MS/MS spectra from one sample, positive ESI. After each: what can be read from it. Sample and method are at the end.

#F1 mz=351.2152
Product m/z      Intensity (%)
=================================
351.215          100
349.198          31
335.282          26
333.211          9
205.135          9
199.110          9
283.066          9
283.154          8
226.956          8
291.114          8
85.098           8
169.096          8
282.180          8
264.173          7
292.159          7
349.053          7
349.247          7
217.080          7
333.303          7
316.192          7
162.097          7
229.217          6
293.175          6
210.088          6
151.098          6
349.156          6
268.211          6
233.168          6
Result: Best ion formula, uncertain: C18H32NaO5+. This spectrum alone may not be enough to confirm it. Observed at 9.6 min.

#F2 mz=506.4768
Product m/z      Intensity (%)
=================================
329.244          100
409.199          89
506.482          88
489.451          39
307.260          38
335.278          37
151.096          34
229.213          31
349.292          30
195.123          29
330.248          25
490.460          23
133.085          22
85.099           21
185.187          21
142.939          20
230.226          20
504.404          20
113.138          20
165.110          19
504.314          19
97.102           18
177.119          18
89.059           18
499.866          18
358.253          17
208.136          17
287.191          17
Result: Neutral losses: NH3 to 489.451. By mass alone: 97.102 C7H13+, 89.059 C4H9O2+. Observed at 9.7 min.

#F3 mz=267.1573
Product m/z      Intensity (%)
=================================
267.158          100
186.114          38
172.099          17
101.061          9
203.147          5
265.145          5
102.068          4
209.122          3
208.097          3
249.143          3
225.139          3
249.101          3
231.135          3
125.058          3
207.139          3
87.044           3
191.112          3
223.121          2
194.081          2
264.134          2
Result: By mass alone: 101.061 C5H9O2+, 87.044 C4H7O2+. Observed at 9.7 min.

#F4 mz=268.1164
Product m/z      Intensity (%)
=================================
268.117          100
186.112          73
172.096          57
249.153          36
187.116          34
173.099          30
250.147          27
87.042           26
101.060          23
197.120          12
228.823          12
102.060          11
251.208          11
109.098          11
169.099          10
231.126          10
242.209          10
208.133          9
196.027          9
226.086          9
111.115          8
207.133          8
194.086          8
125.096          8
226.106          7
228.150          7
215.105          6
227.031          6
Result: Best ion formula, uncertain: C11H19NNaO5+. A better scan would help confirm this. Observed at 9.6 min.

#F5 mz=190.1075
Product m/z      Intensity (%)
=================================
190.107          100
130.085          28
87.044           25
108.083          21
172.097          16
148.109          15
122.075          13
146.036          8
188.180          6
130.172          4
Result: Composition C8H16NO4+; not identified further. Observed at 9.7 min.

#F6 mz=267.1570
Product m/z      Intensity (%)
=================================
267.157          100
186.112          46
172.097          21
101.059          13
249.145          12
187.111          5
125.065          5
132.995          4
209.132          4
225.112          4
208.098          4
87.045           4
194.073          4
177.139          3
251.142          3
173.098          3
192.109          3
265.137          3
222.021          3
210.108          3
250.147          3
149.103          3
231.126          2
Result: Neutral losses: H2O to 249.145. By mass alone: 87.045 C4H7O2+. Observed at 9.7 min.

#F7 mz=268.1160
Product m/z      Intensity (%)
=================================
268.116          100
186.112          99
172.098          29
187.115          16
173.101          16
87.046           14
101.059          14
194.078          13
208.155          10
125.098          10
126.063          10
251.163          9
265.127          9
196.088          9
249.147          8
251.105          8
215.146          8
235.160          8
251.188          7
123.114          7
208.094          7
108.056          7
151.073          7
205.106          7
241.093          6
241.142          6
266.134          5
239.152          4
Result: Best ion formula, uncertain: C11H19NNaO5+. Estimated probability 0.62. Observed at 9.7 min.
Possible structures for C11H19NO5 [M+Na]+ (probability): 0.11 CC(=O)OCCCN(CCOC(C)=O)C(C)=O (in silico); 0.04 CC(=O)OCCN1CCC(O)C1COC(C)=O; 0.85 not listed
Peaks: 268.116 C11H19NNaO5+ precursor; 208.094 C9H15NNaO3+ (loss of C2H4O2); 205.106 C9H17O5+ (loss of C2H2NNa); 194.078 C8H13NNaO3+ (loss of C3H6O2); 186.112 C9H16NO3+ (loss of C2H3NaO2); 151.073 C7H12NaO2+; 101.059 C5H9O2+

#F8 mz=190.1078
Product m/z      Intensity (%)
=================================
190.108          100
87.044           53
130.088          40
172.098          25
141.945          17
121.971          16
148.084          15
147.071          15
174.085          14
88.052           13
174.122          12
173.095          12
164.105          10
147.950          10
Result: Composition C8H16NO4+; not identified further. Observed at 9.6 min.

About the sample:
Listed for the study as a whole: Homo sapiens, environmental samples
Instrument: maXis
Preparation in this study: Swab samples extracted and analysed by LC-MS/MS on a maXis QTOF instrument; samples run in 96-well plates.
Run details: material: house wall surface
Title: Amazon skin and environmental samples
MassIVE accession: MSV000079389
